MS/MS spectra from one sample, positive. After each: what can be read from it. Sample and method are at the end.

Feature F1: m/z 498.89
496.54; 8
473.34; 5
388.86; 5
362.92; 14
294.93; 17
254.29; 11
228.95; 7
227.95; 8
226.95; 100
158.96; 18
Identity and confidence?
Reads as inorganic or metal-containing ion. tR 10.8 min.

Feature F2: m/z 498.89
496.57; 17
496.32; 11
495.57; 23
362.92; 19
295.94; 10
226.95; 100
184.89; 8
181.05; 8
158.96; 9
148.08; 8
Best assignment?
Reads as inorganic or metal-containing ion. This scan alone may not settle the call. tR 9.2 min.

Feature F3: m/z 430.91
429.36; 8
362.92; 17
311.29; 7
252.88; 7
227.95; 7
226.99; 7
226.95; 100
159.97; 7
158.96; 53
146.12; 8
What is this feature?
Reads as inorganic or metal-containing ion. tR 8.7 min.

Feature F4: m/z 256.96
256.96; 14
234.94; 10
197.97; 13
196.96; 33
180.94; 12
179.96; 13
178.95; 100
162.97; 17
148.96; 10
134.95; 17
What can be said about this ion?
Tentative composition C6H7N2NaO2PS2+. tR 2.3 min.

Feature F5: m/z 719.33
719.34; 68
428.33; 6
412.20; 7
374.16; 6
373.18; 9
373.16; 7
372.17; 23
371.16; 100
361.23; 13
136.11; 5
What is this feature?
Tentative composition C42H44N6NaO4+. tR 4.2 min.

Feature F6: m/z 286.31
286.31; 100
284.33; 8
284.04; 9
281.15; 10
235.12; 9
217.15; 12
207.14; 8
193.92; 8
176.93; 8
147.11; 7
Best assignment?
Tentative composition C18H40NO+. This scan alone may not settle the call. tR 5.9 min.

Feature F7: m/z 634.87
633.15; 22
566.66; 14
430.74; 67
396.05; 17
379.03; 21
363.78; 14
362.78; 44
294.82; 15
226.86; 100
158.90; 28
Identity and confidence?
Reads as inorganic or metal-containing ion. This scan alone may not settle the call. tR 8.7 min.

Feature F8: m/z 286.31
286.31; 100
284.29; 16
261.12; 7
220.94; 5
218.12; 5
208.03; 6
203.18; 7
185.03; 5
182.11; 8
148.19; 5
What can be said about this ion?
Tentative composition C18H40NO+. This scan alone may not settle the call. tR 6.3 min.

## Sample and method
Species: Cyanobacteria
Instrument: maXis
Preparation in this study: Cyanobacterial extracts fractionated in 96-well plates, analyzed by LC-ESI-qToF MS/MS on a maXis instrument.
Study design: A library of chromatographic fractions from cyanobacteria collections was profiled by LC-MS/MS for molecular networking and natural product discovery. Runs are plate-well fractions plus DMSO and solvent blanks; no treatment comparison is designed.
Run details: method: LC-ESI-qToF MS/MS, maXis
Project: Cyanobacteria
